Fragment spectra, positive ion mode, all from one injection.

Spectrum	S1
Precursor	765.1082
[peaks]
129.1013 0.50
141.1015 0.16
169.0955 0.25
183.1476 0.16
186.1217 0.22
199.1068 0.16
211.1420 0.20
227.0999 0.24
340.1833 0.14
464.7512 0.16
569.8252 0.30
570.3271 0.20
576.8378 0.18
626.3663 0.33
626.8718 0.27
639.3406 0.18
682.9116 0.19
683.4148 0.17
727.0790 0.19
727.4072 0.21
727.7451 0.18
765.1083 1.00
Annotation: No confident formula. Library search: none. Observed at 4.0 min.

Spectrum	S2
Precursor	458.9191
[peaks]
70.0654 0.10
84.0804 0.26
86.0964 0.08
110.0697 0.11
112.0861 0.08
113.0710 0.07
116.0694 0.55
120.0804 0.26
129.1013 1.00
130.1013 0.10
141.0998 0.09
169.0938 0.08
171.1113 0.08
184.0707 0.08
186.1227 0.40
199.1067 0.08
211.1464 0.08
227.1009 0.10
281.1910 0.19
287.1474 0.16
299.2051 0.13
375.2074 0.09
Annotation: Fragments with one fitting formula: 116.0694 C5H10NO2+, 113.0710 C5H9N2O+, 86.0964 C5H12N+, 84.0804 C5H10N+, 70.0654 C4H8N+. Often a marker: 84.0804 (lysine or pipecolate immonium); isomers are possible. No confident formula. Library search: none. Observed at 4.0 min.

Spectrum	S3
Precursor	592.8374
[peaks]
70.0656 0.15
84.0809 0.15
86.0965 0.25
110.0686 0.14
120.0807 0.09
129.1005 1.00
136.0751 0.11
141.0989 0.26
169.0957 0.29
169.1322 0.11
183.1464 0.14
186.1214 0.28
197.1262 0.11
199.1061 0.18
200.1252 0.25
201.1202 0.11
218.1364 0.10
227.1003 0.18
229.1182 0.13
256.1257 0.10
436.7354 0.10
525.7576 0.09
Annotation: Fragments with one fitting formula: 86.0965 C5H12N+, 84.0809 C5H10N+, 70.0656 C4H8N+. Often a marker: 86.0965 (leucine or isoleucine immonium), 70.0656 (proline immonium); isomers are possible. No confident formula. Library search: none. Observed at 4.0 min.

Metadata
Source given for the study: food metagenome
MS platform: maXis
Study design: A diverse collection of food and beverage samples (fruit, vegetables, meat, fish, dairy, tea, coffee) was profiled by LC-MS for the Global FoodOmics project. The data support a Qemistree molecular-family analysis of food chemistry rather than a controlled comparison.
Material: Chuck_roast_raw
Project: Qemistree Food data set with inputs
